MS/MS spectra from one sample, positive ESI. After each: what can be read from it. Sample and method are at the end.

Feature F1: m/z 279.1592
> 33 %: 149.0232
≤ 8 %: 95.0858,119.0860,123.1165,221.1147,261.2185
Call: Likely formula C16H22O4 ([M+H]+, ion C16H23O4+). Likely class: Benzene and substituted derivatives. Estimated probability 0.97. It comes off at 83.4 min.
Candidates for C16H22O4 [M+H]+, with the chance of each: Dibutyl phthalate, CCCCOC(=O)c1ccccc1C(=O)OCCCC 30%; Diisobutyl phthalate, CC(C)COC(=O)c1ccccc1C(=O)OCC(C)C 11%; MEHP, CCCCC(CC)COC(=O)c1ccccc1C(=O)O 7%; Octyl hydrogen phthalate, CCCCCCCCOC(=O)c1ccccc1C(=O)O 5%; not listed 47%
Peak formulas, by exact mass: 149.0232 = C8H5O3+ loss of C8H18O

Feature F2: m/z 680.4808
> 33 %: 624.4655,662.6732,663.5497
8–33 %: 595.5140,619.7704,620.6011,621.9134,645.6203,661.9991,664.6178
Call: Best ion formula, uncertain: C42H67NO4P+. This ion alone may not settle the call. It comes off at 83.9 min.

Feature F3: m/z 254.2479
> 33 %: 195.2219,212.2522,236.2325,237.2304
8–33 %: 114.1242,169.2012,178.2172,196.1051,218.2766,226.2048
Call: Best ion formula, uncertain: C16H32NO+. Some main peaks are unassigned, so the spectrum may be mixed. It comes off at 85.4 min.

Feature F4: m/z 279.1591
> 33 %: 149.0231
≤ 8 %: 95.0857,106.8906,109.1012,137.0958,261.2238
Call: [M+H]+ of C16H22O4; a weak lead is Dibutyl phthalate, CCCCOC(=O)c1ccccc1C(=O)OCCCC or something close to it. Estimated probability 0.52. It comes off at 85.7 min.
Candidates for C16H22O4 [M+H]+, with the chance of each: Dibutyl phthalate, CCCCOC(=O)c1ccccc1C(=O)OCCCC 52%; Diisobutyl phthalate, CC(C)COC(=O)c1ccccc1C(=O)OCC(C)C 7%; MEHP, CCCCC(CC)COC(=O)c1ccccc1C(=O)O 5%; not listed 36%
Peak formulas, by exact mass: 149.0231 = C8H5O3+ loss of C8H18O

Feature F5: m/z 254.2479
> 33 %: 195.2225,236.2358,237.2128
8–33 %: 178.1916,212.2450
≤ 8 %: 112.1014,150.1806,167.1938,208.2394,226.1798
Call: Best ion formula, uncertain: C16H32NO+. Some main peaks are unassigned, so the spectrum may be mixed. It comes off at 86.5 min.

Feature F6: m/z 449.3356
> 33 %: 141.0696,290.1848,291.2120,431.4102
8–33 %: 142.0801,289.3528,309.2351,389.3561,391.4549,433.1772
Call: By mass alone: 141.0696 C11H9+. It comes off at 86.9 min.

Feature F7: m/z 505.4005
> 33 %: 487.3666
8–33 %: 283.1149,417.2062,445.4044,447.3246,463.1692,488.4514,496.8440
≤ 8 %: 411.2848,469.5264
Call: Candidate ion formulas, none certain: C30H53N2O4+ 0.09. It comes off at 87.1 min.

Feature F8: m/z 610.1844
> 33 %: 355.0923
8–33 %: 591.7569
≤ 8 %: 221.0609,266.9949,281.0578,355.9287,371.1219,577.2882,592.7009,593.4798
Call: Reads as siloxane background ion. A better scan would help confirm this. Estimated probability 0.93. It comes off at 87.4 min.

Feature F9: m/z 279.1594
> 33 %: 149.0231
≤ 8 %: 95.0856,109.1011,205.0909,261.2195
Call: [M+H]+ of C16H22O4; a weak lead is Dibutyl phthalate, CCCCOC(=O)c1ccccc1C(=O)OCCCC or something close to it. Estimated probability 0.52. It comes off at 89.1 min.
Candidates for C16H22O4 [M+H]+, with the chance of each: Dibutyl phthalate, CCCCOC(=O)c1ccccc1C(=O)OCCCC 52%; Diisobutyl phthalate, CC(C)COC(=O)c1ccccc1C(=O)OCC(C)C 7%; MEHP, CCCCC(CC)COC(=O)c1ccccc1C(=O)O 5%; not listed 36%
Peak formulas, by exact mass: 149.0231 = C8H5O3+ loss of C8H18O

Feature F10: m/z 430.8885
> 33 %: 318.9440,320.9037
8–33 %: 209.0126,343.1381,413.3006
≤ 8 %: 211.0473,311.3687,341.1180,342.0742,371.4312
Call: Reads as inorganic or metal-containing ion. A better scan would help confirm this. Estimated probability 0.78. It comes off at 89.4 min.

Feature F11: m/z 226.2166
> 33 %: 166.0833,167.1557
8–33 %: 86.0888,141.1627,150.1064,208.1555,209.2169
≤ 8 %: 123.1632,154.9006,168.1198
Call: Best ion formula, uncertain: C14H28NO+. This ion alone may not settle the call. Some main peaks are unassigned, so the spectrum may be mixed. It comes off at 89.5 min.

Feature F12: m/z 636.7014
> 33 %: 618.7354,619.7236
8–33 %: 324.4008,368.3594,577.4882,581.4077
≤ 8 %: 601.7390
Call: Best ion formula, uncertain: C43H90NO+. It comes off at 89.8 min.

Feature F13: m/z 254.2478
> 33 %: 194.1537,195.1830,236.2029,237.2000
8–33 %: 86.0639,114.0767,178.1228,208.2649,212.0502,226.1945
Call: Best ion formula, uncertain: C16H32NO+. A better scan would help confirm this. Some main peaks are unassigned, so the spectrum may be mixed. It comes off at 89.9 min.

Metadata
Sample origin: Homo sapiens
Mass spectrometer: LTQ Orbitrap Velos
Time: 36 h
Material: primary lung fibroblasts
Treatment: mock infection (control)
Method: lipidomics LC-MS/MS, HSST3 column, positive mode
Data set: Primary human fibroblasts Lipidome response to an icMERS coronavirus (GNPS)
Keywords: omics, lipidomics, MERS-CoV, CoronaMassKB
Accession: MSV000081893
